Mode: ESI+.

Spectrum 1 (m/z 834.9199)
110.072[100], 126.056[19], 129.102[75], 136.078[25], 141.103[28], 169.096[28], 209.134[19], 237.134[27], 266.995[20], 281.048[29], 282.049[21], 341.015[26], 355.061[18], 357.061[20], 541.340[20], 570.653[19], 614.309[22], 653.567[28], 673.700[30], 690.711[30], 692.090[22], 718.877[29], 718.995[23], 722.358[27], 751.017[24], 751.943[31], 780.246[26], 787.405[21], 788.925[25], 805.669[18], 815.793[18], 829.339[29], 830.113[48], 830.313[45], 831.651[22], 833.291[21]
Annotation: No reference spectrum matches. No formula scored well. Low-mass fragments fit 141.103 C7H13N2O+, 126.056 C6H8NO2+. The spectrum may be mixed. RT 14.1 min. CE 15.

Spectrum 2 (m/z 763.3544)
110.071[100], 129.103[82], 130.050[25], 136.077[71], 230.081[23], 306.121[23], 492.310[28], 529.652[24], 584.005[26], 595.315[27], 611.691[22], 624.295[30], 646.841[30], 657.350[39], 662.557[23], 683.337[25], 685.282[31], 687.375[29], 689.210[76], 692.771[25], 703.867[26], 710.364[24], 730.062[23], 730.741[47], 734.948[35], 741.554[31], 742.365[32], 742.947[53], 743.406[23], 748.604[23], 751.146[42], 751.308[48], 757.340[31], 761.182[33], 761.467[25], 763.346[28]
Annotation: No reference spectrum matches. No formula scored well. Low-mass fragments fit 130.050 C5H8NO3+, 129.103 C6H13N2O+, 110.071 C5H8N3+. The spectrum may be mixed. RT 14.3 min. CE 15.

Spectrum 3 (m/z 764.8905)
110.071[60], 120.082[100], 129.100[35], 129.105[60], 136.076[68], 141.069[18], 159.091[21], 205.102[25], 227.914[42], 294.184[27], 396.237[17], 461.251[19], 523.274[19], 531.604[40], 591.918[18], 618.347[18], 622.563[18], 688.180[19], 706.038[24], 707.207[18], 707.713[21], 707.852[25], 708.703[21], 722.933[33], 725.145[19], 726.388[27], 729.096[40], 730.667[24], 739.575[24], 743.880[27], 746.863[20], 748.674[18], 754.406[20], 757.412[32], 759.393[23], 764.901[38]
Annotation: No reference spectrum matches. No formula scored well. Low-mass fragments fit 120.082 C8H10N+, 110.071 C5H8N3+. The spectrum may be mixed. RT 14.4 min. CE 15.

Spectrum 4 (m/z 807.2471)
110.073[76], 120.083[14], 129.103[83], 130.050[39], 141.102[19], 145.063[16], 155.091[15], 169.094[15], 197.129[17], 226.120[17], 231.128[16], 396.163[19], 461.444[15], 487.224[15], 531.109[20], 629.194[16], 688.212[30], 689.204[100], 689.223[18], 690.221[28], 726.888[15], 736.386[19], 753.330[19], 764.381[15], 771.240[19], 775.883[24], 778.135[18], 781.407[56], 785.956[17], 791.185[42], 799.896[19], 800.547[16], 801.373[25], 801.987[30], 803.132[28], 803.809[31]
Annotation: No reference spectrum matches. No formula scored well. Low-mass fragments fit 130.050 C5H8NO3+, 129.103 C6H13N2O+. The spectrum may be mixed. RT 13.9 min. CE 15.

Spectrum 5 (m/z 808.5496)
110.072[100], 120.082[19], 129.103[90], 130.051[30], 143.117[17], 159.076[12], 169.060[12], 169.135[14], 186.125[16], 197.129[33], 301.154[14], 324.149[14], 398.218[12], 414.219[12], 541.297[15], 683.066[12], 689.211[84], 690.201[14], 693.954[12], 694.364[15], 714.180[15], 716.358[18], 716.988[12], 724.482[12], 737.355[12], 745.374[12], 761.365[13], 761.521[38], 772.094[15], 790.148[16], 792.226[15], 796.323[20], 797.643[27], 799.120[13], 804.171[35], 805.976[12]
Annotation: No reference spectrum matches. No formula scored well. Low-mass fragments fit 129.103 C6H13N2O+, 120.082 C8H10N+, 110.072 C5H8N3+. The spectrum may be mixed. RT 14.1 min. CE 15.

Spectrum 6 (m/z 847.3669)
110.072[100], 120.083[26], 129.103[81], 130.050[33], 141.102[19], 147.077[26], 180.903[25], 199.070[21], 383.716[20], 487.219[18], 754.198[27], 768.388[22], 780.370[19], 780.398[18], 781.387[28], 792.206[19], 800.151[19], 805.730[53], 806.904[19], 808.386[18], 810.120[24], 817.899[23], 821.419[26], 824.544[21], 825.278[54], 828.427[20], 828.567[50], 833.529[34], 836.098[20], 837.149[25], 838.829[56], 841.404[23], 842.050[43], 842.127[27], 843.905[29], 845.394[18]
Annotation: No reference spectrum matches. No formula scored well. Low-mass fragments fit 147.077 C5H11N2O3+, 130.050 C5H8NO3+, 110.072 C5H8N3+. The spectrum may be mixed. RT 13.8 min. CE 15.

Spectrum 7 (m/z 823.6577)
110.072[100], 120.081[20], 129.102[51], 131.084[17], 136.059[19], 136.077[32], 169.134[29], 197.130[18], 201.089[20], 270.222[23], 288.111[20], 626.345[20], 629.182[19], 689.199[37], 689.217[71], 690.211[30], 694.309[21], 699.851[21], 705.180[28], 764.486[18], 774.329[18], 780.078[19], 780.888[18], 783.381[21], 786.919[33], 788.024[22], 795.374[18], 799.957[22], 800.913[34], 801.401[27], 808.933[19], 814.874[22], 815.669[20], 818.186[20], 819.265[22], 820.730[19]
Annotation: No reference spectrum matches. No formula scored well. Low-mass fragments fit 169.134 C9H17N2O+, 120.081 C8H10N+. The spectrum may be mixed. RT 13.8 min. CE 15.

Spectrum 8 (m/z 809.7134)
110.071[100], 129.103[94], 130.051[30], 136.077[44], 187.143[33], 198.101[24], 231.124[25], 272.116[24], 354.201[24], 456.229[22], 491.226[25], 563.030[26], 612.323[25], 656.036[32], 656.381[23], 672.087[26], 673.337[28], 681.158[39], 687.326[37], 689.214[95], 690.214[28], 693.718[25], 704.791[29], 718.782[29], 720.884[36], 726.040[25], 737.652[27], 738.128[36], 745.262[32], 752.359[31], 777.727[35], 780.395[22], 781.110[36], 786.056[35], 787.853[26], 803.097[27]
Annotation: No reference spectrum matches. No formula scored well. Low-mass fragments fit 129.103 C6H13N2O+. The spectrum may be mixed. RT 14.3 min. CE 15.

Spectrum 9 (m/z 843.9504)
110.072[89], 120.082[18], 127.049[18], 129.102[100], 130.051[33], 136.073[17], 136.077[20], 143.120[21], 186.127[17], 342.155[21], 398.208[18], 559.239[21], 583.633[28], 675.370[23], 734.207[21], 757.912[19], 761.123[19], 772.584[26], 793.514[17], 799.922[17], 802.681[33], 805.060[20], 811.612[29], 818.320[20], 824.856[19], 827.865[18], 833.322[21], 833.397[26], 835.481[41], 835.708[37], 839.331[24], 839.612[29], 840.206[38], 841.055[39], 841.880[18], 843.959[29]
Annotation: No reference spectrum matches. No formula scored well. Low-mass fragments fit 130.051 C5H8NO3+, 120.082 C8H10N+, 110.072 C5H8N3+. The spectrum may be mixed. RT 13.8 min. CE 15.

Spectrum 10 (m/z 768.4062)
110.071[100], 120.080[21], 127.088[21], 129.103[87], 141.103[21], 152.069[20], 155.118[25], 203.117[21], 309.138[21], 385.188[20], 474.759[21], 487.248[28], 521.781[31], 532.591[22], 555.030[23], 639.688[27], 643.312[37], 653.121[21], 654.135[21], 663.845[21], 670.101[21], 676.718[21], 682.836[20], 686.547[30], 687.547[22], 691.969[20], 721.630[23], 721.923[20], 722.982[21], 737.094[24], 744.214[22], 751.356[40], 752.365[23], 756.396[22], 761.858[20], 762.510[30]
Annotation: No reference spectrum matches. No formula scored well. Low-mass fragments fit 141.103 C7H13N2O+, 129.103 C6H13N2O+, 110.071 C5H8N3+. The spectrum may be mixed. RT 14.6 min. CE 15.

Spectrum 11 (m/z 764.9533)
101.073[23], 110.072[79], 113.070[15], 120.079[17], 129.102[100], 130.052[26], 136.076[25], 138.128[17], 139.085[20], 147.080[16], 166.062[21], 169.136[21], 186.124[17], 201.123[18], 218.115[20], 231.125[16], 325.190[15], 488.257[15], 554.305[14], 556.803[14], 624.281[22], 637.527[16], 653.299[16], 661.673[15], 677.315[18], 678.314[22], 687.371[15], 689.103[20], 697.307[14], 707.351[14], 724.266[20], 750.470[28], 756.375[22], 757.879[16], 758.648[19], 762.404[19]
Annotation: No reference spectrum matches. No formula scored well. Low-mass fragments fit 138.128 C9H16N+, 136.076 C8H10NO+. The spectrum may be mixed. RT 13.8 min. CE 15.

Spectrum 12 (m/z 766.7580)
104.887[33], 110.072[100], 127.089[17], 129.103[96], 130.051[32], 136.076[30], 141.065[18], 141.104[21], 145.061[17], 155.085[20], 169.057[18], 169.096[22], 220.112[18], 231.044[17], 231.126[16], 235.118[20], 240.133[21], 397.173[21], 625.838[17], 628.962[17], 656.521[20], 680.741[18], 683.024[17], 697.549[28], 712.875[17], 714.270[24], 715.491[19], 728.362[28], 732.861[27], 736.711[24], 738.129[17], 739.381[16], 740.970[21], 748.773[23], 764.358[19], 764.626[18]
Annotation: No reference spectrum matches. No formula scored well. Low-mass fragments fit 145.061 C5H9N2O3+, 136.076 C8H10NO+, 129.103 C6H13N2O+. The spectrum may be mixed. RT 13.8 min. CE 15.

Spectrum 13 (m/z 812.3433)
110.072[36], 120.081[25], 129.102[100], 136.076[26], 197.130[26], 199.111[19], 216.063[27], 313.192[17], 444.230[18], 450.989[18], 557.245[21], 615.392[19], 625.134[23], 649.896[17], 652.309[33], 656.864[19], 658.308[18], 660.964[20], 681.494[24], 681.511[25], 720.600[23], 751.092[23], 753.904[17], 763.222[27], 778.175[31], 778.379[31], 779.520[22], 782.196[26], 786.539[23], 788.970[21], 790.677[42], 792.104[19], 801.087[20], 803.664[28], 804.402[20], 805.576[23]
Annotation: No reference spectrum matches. No formula scored well. Low-mass fragments fit 136.076 C8H10NO+, 120.081 C8H10N+. The spectrum may be mixed. RT 14.3 min. CE 15.

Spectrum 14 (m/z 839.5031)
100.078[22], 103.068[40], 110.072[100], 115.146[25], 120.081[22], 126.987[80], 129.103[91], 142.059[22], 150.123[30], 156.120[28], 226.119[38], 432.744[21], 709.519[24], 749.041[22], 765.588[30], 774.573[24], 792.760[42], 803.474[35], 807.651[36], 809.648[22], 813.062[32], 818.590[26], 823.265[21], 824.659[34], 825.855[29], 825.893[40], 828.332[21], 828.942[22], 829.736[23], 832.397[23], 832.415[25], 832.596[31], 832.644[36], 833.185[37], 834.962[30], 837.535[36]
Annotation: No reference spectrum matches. No formula scored well. Low-mass fragments fit 129.103 C6H13N2O+, 120.081 C8H10N+, 110.072 C5H8N3+. The spectrum may be mixed. RT 13.8 min. CE 15.

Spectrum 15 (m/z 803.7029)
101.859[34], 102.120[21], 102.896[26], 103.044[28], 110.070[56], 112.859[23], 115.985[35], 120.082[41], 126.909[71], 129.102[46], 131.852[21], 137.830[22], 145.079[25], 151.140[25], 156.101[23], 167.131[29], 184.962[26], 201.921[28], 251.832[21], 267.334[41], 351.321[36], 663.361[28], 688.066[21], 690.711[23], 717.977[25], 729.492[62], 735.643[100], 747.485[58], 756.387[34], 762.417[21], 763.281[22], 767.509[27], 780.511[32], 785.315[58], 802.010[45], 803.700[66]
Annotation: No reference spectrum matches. No formula scored well. Mass differences fit C5H8 to 735.643. Low-mass fragments fit 129.102 C6H13N2O+. The spectrum may be mixed. RT 14.7 min. CE 15.

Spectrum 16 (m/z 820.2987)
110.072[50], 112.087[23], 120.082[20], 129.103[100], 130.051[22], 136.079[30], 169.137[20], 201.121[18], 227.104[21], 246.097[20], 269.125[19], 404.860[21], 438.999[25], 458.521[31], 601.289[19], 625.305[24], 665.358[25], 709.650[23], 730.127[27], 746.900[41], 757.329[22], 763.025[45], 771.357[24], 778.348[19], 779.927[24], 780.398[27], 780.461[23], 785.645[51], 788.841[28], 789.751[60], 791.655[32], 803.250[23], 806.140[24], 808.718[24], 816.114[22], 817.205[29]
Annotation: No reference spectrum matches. No formula scored well. Low-mass fragments fit 129.103 C6H13N2O+, 112.087 C5H10N3+. The spectrum may be mixed. RT 14.2 min. CE 15.

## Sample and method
Acquired on: Waters SYNAPT G2-S
